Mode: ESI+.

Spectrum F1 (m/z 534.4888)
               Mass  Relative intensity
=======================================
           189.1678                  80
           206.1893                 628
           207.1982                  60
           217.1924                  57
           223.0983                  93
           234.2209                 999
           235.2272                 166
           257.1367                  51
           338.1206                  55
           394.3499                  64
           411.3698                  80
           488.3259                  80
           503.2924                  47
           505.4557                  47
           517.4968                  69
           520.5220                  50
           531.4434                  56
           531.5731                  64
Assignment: Tentatively the lipid Cer 34:3;O2 (C34H63NO3, [M+H]+). Retention 615 s.
Annotated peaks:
- m/z 206.1893 C14H24N+
- m/z 234.2209 C16H28N+

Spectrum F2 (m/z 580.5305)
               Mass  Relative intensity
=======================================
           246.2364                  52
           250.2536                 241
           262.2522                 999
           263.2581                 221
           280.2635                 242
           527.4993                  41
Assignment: Best ion formula, uncertain: C36H70NO4+. This scan alone may not settle the call. Retention 640 s.
Annotated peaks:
- m/z 250.2536 C17H32N+
- m/z 262.2522 C18H32N+
- m/z 280.2635 C18H34NO+

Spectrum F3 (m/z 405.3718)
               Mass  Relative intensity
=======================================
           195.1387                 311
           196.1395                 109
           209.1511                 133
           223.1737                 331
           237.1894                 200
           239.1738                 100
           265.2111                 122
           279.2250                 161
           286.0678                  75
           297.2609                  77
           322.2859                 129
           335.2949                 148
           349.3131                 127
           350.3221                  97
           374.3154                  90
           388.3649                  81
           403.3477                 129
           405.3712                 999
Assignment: Best ion formula, uncertain: C27H49O2+. This scan alone may not settle the call. Retention 616 s.

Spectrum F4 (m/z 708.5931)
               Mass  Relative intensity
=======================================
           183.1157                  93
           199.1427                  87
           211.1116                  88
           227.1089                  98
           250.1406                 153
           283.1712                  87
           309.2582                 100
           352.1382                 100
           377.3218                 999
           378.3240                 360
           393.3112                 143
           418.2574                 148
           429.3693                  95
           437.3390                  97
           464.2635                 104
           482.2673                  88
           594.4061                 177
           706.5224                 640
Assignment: Best ion formula, uncertain: C46H78NO4+. This scan alone may not settle the call. Much of the strong signal is not assigned to this ion. Retention 625 s.

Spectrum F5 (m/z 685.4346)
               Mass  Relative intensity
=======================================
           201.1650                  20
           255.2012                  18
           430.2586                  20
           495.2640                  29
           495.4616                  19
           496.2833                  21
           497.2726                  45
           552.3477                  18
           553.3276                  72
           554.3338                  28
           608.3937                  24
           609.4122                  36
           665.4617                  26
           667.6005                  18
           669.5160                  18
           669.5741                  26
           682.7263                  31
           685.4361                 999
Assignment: Best ion formula, uncertain: C42H63NaO4P+. This scan alone may not settle the call. Retention 679 s.

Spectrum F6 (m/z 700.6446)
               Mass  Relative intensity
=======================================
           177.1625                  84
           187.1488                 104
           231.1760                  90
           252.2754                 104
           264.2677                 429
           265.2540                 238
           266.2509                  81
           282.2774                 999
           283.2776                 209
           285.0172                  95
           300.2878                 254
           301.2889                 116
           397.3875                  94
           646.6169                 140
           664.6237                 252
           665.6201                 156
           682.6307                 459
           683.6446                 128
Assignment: Composition C42H86NO6+; not identified further. Retention 597 s.

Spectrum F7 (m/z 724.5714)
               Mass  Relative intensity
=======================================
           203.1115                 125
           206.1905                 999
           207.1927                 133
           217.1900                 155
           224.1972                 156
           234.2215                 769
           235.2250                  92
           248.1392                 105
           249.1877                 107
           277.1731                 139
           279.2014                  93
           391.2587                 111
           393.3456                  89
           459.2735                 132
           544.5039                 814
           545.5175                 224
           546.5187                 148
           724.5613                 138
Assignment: Likely the lipid HexCer 36:3;O2 (C42H77NO8, [M+H]+). Retention 609 s.
Annotated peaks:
- m/z 206.1905 C14H24N+
- m/z 234.2215 C16H28N+
- m/z 545.5175 C36H67NO2+•

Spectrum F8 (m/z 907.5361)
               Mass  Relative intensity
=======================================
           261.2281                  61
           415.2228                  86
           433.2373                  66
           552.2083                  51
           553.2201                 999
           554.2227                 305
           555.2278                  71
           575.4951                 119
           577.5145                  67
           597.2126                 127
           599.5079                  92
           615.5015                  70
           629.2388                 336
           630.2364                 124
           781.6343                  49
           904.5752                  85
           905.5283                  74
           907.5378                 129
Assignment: Likely formula C55H72N4O6 ([M+Na]+, ion C55H72N4NaO6+). This scan alone may not settle the call. Retention 624 s.
Annotated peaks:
- m/z 261.2281 C12H29N4O2+
- m/z 552.2083 C30H31N3NaO6+
- m/z 553.2201 C33H30N4NaO3+
- m/z 575.4951 C39H63N2O+
- m/z 597.2126 C34H30N4NaO5+
- m/z 907.5378 C55H72N4NaO6+ (precursor)

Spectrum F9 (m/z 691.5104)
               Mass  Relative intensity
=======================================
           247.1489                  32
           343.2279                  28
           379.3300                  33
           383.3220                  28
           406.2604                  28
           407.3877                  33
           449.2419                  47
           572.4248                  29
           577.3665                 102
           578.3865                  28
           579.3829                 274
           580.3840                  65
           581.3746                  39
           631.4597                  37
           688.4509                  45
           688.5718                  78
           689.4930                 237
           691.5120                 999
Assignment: Best ion formula, uncertain: C39H72NaO8+. Another ion of the same compound would help confirm this. Retention 660 s.

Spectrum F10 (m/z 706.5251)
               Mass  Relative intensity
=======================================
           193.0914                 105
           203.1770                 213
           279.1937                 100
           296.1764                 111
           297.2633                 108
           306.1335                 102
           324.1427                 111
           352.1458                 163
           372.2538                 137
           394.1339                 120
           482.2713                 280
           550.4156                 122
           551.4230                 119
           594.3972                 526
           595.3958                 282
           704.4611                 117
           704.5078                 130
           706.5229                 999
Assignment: Best ion formula, uncertain: C41H72NO8+. Retention 605 s.

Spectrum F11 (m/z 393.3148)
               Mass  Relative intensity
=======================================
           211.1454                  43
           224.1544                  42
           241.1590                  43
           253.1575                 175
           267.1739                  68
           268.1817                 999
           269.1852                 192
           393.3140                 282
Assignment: Likely formula C28H40O ([M+H]+, ion C28H41O+). This scan alone may not settle the call. Retention 594 s.
Annotated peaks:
- m/z 241.1590 C17H21O+
- m/z 253.1575 C18H21O+
- m/z 267.1739 C19H23O+
- m/z 268.1817 C19H24O+•
- m/z 393.3140 C28H41O+ (precursor)
Structure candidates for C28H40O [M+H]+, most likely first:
- 22% Ergosta-4,6,8(14),22-tetraen-3-one, CC(C)C(C)C=CC(C)C1CCC2=C3C=CC4=CC(=O)CCC4(C)C3CCC21C
- 5% C=C(C=CC(C)C1CCC2C3=CC=C4CCCCC4(C)C3CCC21C)C(C)C=O
- 3% CC(C)C(C)C=CC(C)C1C=CC2C3=C(CCC21C)C1(C)CCC(=O)CC1=CC3 (in silico)
- 70% none of these

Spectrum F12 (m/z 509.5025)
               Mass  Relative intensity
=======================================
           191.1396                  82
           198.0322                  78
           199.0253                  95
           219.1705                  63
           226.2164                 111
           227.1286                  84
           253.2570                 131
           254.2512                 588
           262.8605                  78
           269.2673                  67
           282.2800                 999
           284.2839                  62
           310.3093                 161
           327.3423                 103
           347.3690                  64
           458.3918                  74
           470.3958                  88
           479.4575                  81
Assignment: Best ion formula, uncertain: C32H65N2O2+. This scan alone may not settle the call. Retention 637 s.
Annotated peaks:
- m/z 226.2164 C14H28NO+
- m/z 282.2800 C18H36NO+
- m/z 310.3093 C20H40NO+
- m/z 479.4575 C30H59N2O2+

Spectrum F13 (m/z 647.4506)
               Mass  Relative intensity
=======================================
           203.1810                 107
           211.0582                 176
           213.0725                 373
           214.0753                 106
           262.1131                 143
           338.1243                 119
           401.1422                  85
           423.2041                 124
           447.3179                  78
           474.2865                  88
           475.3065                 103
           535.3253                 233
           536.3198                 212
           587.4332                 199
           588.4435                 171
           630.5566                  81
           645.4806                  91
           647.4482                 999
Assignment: Best ion formula, uncertain: C36H64NaO8+. This scan alone may not settle the call. Retention 625 s.

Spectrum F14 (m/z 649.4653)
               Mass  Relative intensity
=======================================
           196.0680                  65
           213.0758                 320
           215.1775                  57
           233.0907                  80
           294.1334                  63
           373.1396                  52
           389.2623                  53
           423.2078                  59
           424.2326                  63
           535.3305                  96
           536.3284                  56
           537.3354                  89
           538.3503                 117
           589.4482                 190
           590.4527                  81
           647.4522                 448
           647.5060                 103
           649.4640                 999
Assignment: Best ion formula, uncertain: C36H66NaO8+. Another ion of the same compound would help confirm this. Retention 621 s.

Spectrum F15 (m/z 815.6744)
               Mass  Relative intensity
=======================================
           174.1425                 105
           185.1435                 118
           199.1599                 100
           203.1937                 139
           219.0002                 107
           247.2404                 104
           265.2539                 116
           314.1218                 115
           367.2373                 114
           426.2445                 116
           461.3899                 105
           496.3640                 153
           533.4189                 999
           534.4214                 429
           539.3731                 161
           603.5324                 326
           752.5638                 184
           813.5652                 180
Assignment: Best ion formula, uncertain: C51H91O7+. Much of the strong signal is not assigned to this ion. Retention 624 s.

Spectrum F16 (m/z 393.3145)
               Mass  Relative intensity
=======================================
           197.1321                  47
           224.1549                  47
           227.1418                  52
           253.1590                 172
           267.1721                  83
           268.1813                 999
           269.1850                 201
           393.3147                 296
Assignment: Likely formula C28H40O ([M+H]+, ion C28H41O+). This scan alone may not settle the call. Retention 595 s.
Annotated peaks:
- m/z 197.1321 C15H17+
- m/z 227.1418 C16H19O+
- m/z 253.1590 C18H21O+
- m/z 268.1813 C19H24O+•
- m/z 393.3147 C28H41O+ (precursor)
Structure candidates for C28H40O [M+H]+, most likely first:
- 22% Ergosta-4,6,8(14),22-tetraen-3-one, CC(C)C(C)C=CC(C)C1CCC2=C3C=CC4=CC(=O)CCC4(C)C3CCC21C
- 5% C=C(C=CC(C)C1CCC2C3=CC=C4CCCCC4(C)C3CCC21C)C(C)C=O
- 3% CC(C)C(C)C=CC(C)C1C=CC2C3=C(CCC21C)C1(C)CCC(=O)CC1=CC3 (in silico)
- 70% none of these

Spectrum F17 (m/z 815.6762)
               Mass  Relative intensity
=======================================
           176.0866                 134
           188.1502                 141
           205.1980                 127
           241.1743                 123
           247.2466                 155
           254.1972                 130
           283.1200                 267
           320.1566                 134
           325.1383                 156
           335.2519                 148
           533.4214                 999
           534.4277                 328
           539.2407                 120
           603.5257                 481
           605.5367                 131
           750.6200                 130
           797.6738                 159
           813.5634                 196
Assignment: Best ion formula, uncertain: C51H91O7+. Retention 618 s.

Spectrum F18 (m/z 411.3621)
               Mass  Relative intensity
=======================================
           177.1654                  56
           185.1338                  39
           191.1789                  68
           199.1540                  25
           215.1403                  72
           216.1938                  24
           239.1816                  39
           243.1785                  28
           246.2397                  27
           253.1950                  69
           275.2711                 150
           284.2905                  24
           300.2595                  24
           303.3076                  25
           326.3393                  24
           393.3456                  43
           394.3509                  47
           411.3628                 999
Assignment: Composition C29H47O+; not identified further. This scan alone may not settle the call. Retention 634 s.

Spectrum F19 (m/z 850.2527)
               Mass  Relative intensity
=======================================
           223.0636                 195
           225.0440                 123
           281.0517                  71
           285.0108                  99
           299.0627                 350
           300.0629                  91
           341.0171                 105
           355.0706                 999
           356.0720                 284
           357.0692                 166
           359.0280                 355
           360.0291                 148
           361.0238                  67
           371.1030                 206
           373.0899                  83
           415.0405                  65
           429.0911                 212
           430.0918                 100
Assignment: Reads as siloxane background ion. Retention 628 s.

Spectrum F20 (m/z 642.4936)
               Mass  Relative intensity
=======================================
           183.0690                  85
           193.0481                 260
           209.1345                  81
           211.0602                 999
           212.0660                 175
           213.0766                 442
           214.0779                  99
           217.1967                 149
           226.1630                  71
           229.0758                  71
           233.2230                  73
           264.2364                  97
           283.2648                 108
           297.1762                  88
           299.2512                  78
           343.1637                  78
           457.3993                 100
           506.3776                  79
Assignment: Likely formula C36H64O8 ([M+NH4]+, ion C36H68NO8+). Another ion of the same compound would help confirm this. Retention 625 s.
Annotated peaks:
- m/z 211.0602 C10H11O5+
- m/z 213.0766 C10H13O5+

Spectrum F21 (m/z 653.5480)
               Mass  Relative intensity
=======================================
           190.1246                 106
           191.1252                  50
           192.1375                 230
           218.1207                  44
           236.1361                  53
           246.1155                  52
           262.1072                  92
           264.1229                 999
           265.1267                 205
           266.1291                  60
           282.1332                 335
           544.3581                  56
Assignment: Best ion formula, uncertain: C38H73N2O6+. Another ion of the same compound would help confirm this. Retention 632 s.
Annotated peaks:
- m/z 192.1375 C12H18NO+
- m/z 262.1072 C14H16NO4+
- m/z 264.1229 C14H18NO4+
- m/z 282.1332 C14H20NO5+

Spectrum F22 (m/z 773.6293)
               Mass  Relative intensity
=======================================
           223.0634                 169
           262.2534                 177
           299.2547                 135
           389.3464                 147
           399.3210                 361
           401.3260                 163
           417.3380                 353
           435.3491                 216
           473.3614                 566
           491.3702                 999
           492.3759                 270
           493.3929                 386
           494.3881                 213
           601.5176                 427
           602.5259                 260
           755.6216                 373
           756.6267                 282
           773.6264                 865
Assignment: Best ion formula, uncertain: C48H85O7+. Retention 638 s.

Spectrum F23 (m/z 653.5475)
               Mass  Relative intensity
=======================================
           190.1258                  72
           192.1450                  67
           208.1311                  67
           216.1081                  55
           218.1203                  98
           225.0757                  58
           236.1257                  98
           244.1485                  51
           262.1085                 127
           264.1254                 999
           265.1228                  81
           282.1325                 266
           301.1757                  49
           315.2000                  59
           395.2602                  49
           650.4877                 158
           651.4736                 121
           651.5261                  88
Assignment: Best ion formula, uncertain: C38H73N2O6+. Another ion of the same compound would help confirm this. Retention 633 s.

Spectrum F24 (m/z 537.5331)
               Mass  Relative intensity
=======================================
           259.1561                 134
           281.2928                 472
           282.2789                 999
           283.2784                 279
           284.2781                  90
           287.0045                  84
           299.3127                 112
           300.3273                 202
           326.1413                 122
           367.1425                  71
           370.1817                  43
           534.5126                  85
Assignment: [M+H]+ of C34H68N2O2; probably N-[2-(hexadecanoylamino)ethyl]hexadecanamide, CCCCCCCCCCCCCCCC(=O)NCCNC(=O)CCCCCCCCCCCCCCC or a near isomer. Retention 686 s.
Annotated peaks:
- m/z 282.2789 C18H36NO+
- m/z 300.3273 C19H42NO+
Structure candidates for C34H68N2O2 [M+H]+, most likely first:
- 71% N-[2-(hexadecanoylamino)ethyl]hexadecanamide, CCCCCCCCCCCCCCCC(=O)NCCNC(=O)CCCCCCCCCCCCCCC
- 29% none of these

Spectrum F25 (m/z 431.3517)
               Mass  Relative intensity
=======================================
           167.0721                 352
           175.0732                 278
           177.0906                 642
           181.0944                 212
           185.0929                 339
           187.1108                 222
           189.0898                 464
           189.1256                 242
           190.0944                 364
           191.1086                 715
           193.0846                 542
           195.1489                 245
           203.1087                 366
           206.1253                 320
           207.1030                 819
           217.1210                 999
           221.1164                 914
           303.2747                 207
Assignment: Best ion formula, uncertain: C28H47O3+. Retention 610 s.

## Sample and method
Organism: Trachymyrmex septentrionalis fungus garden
Acquired on: maXis
Sample: extract: dichloromethane/methanol; material: fungus garden; method: C18 reversed phase, ESI, maXis Q-TOF
Dataset: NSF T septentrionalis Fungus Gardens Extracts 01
